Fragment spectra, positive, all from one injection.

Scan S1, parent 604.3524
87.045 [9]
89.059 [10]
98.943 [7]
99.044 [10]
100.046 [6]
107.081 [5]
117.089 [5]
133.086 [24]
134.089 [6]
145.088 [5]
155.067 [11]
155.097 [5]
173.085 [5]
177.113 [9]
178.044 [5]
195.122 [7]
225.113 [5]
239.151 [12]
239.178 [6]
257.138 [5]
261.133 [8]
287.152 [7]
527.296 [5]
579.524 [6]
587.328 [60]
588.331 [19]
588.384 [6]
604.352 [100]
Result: Precursor loses NH3 to 587.328. Low-mass fragments fit 89.059 C4H9O2+, 87.045 C4H7O2+. No formula scored well. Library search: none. Elutes at 172 s.

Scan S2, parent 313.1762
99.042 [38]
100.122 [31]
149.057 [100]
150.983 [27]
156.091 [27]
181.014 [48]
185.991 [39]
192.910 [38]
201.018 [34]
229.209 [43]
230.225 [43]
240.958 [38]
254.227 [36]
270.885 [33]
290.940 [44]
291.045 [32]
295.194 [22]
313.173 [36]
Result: Tentative composition C18H26NaO3+. Another ion of the same compound would help confirm this. Much of the strong signal is not assigned to this ion. Elutes at 99 s.

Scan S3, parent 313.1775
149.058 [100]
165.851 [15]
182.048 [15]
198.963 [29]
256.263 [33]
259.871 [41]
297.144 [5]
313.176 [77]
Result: Tentative composition C18H26NaO3+. Another ion of the same compound would help confirm this. Elutes at 60 s.

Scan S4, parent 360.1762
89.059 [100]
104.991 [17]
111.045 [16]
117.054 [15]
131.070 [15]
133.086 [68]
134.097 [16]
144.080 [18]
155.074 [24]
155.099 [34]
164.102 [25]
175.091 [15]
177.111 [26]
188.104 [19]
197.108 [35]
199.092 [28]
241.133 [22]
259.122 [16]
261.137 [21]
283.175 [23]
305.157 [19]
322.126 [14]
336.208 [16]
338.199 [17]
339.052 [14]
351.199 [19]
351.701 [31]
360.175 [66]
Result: Low-mass fragments fit 134.097 C9H12N+, 117.054 C5H9O3+, 89.059 C4H9O2+. No formula scored well. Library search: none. Elutes at 185 s.

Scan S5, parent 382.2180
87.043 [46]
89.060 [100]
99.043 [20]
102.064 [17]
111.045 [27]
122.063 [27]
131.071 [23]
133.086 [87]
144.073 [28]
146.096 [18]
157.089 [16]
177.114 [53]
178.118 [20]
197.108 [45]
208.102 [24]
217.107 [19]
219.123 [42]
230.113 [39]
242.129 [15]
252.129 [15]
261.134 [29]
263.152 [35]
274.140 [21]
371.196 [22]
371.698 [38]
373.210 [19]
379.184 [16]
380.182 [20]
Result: Low-mass fragments fit 89.060 C4H9O2+, 87.043 C4H7O2+. No formula scored well. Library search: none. Elutes at 186 s.

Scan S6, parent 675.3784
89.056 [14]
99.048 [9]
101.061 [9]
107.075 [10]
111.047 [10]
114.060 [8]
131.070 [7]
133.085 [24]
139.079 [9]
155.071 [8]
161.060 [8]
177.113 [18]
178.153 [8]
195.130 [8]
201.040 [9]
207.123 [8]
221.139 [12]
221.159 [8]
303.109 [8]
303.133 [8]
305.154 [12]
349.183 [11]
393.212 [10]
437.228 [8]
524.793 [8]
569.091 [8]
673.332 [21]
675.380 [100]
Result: Tentative composition C30H59O16+. Elutes at 182 s.

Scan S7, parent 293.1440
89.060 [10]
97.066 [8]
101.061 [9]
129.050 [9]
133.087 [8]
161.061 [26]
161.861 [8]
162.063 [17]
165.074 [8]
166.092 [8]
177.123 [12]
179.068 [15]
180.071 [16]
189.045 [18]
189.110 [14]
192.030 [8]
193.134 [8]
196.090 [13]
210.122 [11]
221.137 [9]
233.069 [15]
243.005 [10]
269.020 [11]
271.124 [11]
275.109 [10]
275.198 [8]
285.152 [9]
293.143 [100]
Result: Low-mass fragments fit 101.061 C5H9O2+, 97.066 C6H9O+, 89.060 C4H9O2+. No formula scored well. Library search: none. Elutes at 177 s.

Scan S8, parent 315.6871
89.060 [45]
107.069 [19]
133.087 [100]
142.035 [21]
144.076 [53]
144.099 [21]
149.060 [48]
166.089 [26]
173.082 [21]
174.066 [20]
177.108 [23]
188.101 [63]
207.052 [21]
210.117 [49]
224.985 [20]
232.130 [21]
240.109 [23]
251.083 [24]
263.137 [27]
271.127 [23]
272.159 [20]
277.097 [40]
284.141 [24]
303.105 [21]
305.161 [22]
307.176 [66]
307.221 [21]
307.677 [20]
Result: Low-mass fragments fit 107.069 C4H11O3+, 89.060 C4H9O2+. No formula scored well. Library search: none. Elutes at 181 s.

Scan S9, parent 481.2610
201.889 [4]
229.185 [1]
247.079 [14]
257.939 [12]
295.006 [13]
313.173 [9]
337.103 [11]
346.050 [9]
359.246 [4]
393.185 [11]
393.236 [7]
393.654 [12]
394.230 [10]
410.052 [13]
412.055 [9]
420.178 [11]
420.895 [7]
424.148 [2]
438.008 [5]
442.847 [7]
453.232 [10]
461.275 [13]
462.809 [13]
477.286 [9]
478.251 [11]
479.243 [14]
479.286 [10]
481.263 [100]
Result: Tentative composition C20H42NaO11+. Another ion of the same compound would help confirm this. Elutes at 132 s.

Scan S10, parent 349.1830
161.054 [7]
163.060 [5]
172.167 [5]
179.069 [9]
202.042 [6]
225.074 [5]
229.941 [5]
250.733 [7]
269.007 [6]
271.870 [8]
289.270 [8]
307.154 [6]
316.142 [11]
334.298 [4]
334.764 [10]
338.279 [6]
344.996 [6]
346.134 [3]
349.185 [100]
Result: The ion is C14H30NaO8+. Another ion of the same compound would help confirm this. Elutes at 134 s.

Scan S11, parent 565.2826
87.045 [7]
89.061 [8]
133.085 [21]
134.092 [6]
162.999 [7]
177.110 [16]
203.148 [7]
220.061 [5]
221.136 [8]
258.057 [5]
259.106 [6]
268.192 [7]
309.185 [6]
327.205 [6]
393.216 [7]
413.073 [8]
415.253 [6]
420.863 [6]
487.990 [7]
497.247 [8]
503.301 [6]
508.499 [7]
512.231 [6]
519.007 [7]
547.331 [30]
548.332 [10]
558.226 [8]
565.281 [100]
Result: Low-mass fragments fit 89.061 C4H9O2+, 87.045 C4H7O2+. No formula scored well. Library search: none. Elutes at 171 s.

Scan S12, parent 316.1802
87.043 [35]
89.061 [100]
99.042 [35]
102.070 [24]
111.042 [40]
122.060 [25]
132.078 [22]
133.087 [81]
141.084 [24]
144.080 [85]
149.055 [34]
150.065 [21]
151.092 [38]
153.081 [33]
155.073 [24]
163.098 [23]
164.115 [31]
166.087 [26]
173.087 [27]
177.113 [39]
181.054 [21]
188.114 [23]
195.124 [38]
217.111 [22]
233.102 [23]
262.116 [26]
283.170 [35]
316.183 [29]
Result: Low-mass fragments fit 89.061 C4H9O2+, 87.043 C4H7O2+. No formula scored well. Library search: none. Elutes at 178 s.

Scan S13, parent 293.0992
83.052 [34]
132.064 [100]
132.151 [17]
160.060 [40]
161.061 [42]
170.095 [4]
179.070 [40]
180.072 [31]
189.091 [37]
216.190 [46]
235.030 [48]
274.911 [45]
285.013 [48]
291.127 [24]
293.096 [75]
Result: Tentative composition C10H17N2O8+. Elutes at 47 s.

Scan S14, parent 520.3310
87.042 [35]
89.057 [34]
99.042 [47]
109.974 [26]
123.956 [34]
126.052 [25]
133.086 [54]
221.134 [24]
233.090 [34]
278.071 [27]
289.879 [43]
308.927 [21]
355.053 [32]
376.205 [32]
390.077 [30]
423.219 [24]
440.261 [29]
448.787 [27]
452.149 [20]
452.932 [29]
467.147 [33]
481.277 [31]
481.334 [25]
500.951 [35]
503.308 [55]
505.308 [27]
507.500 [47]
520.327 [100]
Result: Tentative composition C22H50NO12+. Much of the strong signal is not assigned to this ion. Elutes at 134 s.

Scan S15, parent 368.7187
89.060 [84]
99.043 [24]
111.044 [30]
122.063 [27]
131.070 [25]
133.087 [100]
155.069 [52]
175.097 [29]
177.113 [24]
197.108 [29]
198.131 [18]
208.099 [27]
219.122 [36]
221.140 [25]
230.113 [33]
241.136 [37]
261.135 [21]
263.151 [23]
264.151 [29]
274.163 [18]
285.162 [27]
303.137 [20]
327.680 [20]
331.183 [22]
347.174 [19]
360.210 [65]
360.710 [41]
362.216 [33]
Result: Low-mass fragments fit 89.060 C4H9O2+. No formula scored well. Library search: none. Elutes at 187 s.

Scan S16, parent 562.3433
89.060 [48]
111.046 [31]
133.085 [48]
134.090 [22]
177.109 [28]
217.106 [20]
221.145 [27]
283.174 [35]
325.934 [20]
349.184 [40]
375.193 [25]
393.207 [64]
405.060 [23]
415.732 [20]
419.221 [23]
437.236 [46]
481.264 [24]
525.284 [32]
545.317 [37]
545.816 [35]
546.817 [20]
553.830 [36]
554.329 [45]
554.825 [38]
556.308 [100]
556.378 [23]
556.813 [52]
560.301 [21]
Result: Precursor loses NH3 to 545.317. Low-mass fragments fit 89.060 C4H9O2+. No formula scored well. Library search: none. Elutes at 201 s.

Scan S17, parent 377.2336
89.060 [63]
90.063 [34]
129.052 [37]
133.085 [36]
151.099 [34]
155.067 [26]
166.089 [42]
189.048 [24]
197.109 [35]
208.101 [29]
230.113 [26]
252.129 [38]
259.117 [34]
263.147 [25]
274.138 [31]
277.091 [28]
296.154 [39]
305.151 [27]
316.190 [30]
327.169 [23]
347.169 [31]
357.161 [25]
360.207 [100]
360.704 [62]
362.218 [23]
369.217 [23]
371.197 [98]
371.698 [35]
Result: Tentative composition C22H33O5+. The call may need more than this one scan. Much of the strong signal is not assigned to this ion. Elutes at 188 s.

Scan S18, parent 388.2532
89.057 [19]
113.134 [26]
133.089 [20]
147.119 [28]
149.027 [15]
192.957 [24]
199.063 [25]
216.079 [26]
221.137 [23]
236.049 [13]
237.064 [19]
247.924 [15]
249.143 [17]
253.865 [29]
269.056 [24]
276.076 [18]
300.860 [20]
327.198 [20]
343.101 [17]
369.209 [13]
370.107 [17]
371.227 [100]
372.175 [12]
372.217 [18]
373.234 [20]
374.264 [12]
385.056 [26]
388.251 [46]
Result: Precursor loses NH3 to 371.227. Tentative composition C16H38NO9+. This scan alone may not settle the call. Much of the strong signal is not assigned to this ion. Elutes at 120 s.

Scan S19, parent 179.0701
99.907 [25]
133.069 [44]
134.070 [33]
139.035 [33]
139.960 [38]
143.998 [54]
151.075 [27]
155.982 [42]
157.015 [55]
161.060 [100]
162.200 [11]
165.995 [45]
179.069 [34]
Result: Precursor loses H2O to 161.060, CO to 151.075. C10H11O3+; most likely C10H10O3 as [M+H]+. No structure assigned. Much of the strong signal is not assigned to this ion. Elutes at 102 s.

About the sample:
Organism listed for the study: Homo sapiens
Instrument: maXis
Method: UPLC-Q-TOF maXis positive mode
Material: personal beauty product
Data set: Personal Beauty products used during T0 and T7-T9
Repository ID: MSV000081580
